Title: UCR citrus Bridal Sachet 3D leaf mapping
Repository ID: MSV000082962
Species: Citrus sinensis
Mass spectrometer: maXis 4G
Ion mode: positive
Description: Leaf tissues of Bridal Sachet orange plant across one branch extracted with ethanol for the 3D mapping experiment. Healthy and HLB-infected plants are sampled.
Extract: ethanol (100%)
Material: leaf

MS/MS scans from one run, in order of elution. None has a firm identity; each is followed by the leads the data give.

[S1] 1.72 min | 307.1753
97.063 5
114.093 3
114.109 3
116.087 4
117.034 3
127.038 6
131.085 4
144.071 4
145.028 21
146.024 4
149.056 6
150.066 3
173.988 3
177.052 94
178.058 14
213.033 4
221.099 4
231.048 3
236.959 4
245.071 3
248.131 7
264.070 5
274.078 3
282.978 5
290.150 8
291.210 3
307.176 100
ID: [M+H]+ of C15H22N4O3, probably Feruloyl agmatine, COc1cc(C=CC(=O)NCCCCNC(=N)N)ccc1O. Class: Cinnamic acids and derivatives. Estimated probability 0.81.
Possible structures for C15H22N4O3 [M+H]+ (probability): Feruloyl agmatine, COc1cc(C=CC(=O)NCCCCNC(=N)N)ccc1O, p=81%; something else, p=19%
Annotated peaks: m/z 127.038 C6H7O3+; m/z 131.085 C10H11+; m/z 145.028 C9H5O2+; m/z 290.150 C15H20N3O3+ loss of NH3; m/z 307.176 C15H23N4O3+ (precursor)

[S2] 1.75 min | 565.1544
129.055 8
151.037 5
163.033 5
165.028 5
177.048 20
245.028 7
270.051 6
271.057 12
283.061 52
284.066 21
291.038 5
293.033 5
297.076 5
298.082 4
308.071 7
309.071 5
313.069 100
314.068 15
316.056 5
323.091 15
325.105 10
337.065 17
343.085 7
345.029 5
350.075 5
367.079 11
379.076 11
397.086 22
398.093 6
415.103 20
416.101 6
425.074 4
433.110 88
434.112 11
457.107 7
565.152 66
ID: [M+H]+ of C26H28O14; a weak lead is O=c1cc(-c2ccc(O)cc2)oc2c(C3OC(CO)C(O)C(O)C3OC3OC(CO)C(O)C3O)c(O)cc(O)c12 or something close to it. Estimated probability 0.52.
Possible structures for C26H28O14 [M+H]+ (probability): Isovitexin 2''-O-arabinoside, O=c1cc(-c2ccc(O)cc2)oc2cc(O)c(C3OC(CO)C(O)C(O)C3OC3OCC(O)C(O)C3O)c(O)c12, p=10%; O=c1cc(-c2ccc(O)cc2)oc2c(C3OC(CO)C(O)C(O)C3OC3OCC(O)C(O)C3O)c(O)cc(O)c12, p=6%; O=c1cc(-c2ccc(O)cc2)oc2c(C3OC(CO)C(O)C(O)C3OC3OC(CO)C(O)C3O)c(O)cc(O)c12, p=4%; something else, p=80%
Annotated peaks: m/z 129.055 C6H9O3+; m/z 151.037 C8H7O3+; m/z 245.028 C9H9O8+; m/z 271.057 C15H11O5+; m/z 283.061 C16H11O5+; m/z 293.033 C6H13O13+; m/z 297.076 C17H13O5+; m/z 313.069 C17H13O6+; m/z 323.091 C19H15O5+; m/z 325.105 C19H17O5+; m/z 343.085 C11H19O12+; m/z 345.029 C9H13O14+; m/z 367.079 C20H15O7+; m/z 433.110 C21H21O10+; m/z 457.107 C23H21O10+; m/z 565.152 C26H29O14+ (precursor)

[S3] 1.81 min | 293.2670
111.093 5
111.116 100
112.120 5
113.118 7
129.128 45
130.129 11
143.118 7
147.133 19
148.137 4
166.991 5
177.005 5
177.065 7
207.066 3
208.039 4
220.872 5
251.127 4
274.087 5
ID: The ion is C16H37O4+. This scan alone may not settle the call. Estimated probability 0.97.
Annotated peaks: m/z 111.116 C8H15+; m/z 129.128 C8H17O+

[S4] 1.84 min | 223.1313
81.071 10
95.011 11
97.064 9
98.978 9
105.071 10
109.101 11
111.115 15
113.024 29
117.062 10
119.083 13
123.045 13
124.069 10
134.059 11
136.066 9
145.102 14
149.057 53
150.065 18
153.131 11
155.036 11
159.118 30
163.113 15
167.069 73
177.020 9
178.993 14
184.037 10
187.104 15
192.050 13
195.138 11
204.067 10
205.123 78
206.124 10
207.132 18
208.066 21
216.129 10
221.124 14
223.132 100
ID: Best ion formula, uncertain: C13H19O3+.

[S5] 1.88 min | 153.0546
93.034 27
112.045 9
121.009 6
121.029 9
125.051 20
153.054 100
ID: C8H9O3+; most likely C8H8O3 as [M+H]+. No structure assigned. Estimated probability 0.82.
Possible structures for C8H8O3 [M+H]+ (probability): methyl oxepine-3-carboxylate, COC(=O)C1=COC=CC=C1, p=40%; Methyl furfuracrylate, COC(=O)C=Cc1ccco1, p=8%; methyl 7-oxabicyclo[4.1.0]hepta-2,4-diene-2-carboxylate, COC(=O)C1=CC=CC2OC12, p=4%; 3-Methoxy-2,5-toluquinone, COC1=CC(=O)C=C(C)C1=O, p=4%; something else, p=44%
Annotated peaks: m/z 93.034 C6H5O+ loss of C2H4O2; m/z 121.029 C7H5O2+ loss of CH4O; m/z 153.054 C8H9O3+ (precursor)

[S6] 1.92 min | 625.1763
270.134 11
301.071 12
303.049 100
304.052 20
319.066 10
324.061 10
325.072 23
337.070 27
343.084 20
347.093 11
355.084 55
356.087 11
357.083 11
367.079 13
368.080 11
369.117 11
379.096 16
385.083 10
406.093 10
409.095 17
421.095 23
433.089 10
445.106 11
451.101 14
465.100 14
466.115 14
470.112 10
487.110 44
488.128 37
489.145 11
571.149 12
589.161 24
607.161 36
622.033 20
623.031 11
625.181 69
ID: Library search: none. No confident formula. Mass differences fit H2O to 607.161, C12H20O10 to 301.071.

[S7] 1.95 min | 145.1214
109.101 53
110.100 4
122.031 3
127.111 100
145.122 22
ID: C8H17O2+; most likely C8H16O2 as [M+H]+. No structure assigned. Estimated probability 0.86.
Possible structures for C8H16O2 [M+H]+ (probability): Tetrahydro-2,5-dimethyl-2H-pyranmethanol, CC1CCC(C)(CO)OC1, p=13%; something else, p=87%
Annotated peaks: m/z 109.101 C8H13+ loss of 2 H2O; m/z 127.111 C8H15O+ loss of H2O; m/z 145.122 C8H17O2+ (precursor)

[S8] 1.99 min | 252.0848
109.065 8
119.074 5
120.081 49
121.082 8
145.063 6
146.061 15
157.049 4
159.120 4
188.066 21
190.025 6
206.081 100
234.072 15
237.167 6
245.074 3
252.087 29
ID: [M+H]+ of C12H13NO5, probably n-carboxyacetyl-d-phenylalanine, O=C(O)CC(=O)NC(Cc1ccccc1)C(=O)O. Class: Carboxylic acids and derivatives. Estimated probability 0.73.
Possible structures for C12H13NO5 [M+H]+ (probability): n-carboxyacetyl-d-phenylalanine, O=C(O)CC(=O)NC(Cc1ccccc1)C(=O)O, p=73%; something else, p=27%
Annotated peaks: m/z 109.065 C7H9O+; m/z 120.081 C8H10N+ phenylalanine immonium; m/z 157.049 C7H9O4+ loss of C5H5NO; m/z 206.081 C11H12NO3+ loss of CH2O2; m/z 252.087 C12H14NO5+ (precursor)

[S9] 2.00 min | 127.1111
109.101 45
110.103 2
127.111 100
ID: The ion is C8H15O+. This scan alone may not settle the call. Estimated probability 0.97.
Annotated peaks: m/z 109.101 C8H13+ loss of H2O; m/z 127.111 C8H15O+ (precursor)

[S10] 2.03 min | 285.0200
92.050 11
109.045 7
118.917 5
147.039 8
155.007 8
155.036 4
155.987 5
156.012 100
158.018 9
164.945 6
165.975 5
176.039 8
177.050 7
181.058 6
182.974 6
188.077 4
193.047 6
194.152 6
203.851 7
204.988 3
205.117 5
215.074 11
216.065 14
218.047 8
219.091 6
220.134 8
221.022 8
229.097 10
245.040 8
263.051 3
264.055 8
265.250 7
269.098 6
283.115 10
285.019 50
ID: [M+H]+ of C10H9ClN4O2S; best candidate, uncertain: Sulfachloropyridazine, Nc1ccc(S(=O)(=O)Nc2ccc(Cl)nn2)cc1. Class: Benzene and substituted derivatives. Estimated probability 0.58.
Possible structures for C10H9ClN4O2S [M+H]+ (probability): Sulfachloropyridazine, Nc1ccc(S(=O)(=O)Nc2ccc(Cl)nn2)cc1, p=58%; Sulfaclozine, Nc1ccc(S(=O)(=O)Nc2cncc(Cl)n2)cc1, p=21%; something else, p=21%
Annotated peaks: m/z 92.050 C6H6N+; m/z 156.012 C6H6NO2S+; m/z 221.022 C9H6ClN4O+ loss of CH4OS; m/z 285.019 C10H10ClN4O2S+ (precursor)

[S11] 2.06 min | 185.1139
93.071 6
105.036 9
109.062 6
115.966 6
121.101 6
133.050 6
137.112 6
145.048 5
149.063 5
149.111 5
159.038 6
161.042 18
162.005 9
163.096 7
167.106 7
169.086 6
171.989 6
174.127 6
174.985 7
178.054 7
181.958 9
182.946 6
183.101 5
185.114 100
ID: Best ion formula, uncertain: C6H13N6O+. This ion alone may not settle the call.

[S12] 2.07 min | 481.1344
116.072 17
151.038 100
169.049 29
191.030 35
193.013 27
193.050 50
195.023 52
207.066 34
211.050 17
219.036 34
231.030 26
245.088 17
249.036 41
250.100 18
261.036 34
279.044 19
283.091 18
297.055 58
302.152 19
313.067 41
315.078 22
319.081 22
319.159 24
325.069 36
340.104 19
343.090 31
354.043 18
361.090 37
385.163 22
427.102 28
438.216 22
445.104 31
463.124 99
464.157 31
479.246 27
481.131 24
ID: Best ion formula, uncertain: C22H25O12+. This ion alone may not settle the call. Estimated probability 0.62.
Annotated peaks: m/z 151.038 C8H7O3+; m/z 169.049 C8H9O4+; m/z 193.013 C9H5O5+; m/z 193.050 C10H9O4+; m/z 207.066 C11H11O4+; m/z 249.036 C12H9O6+; m/z 313.067 C17H13O6+; m/z 319.081 C16H15O7+; m/z 361.090 C18H17O8+; m/z 427.102 C22H19O9+ loss of 3 H2O; m/z 463.124 C22H23O11+ loss of H2O; m/z 481.131 C22H25O12+ (precursor)

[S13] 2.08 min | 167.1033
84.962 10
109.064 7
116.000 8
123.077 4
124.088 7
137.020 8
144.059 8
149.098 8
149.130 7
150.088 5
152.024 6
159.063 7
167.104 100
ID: Best ion formula, uncertain: C6H11N6+. This scan alone may not settle the call.

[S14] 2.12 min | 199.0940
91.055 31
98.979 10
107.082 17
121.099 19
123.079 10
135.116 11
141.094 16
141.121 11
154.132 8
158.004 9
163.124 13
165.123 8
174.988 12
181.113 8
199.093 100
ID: The ion is C8H16NaO4+. This ion alone may not settle the call.

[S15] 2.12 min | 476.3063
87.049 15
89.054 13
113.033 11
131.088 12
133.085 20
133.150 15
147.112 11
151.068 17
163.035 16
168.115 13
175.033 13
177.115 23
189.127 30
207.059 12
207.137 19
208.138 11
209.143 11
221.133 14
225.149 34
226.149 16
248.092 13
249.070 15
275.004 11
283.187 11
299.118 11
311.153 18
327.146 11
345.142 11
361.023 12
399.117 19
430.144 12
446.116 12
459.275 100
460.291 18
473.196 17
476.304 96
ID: Best ion formula, uncertain: C20H46NO11+. This scan alone may not settle the call.

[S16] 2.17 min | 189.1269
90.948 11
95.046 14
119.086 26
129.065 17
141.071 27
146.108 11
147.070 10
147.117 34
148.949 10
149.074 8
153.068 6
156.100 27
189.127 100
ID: The ion is C13H17O+. This scan alone may not settle the call.
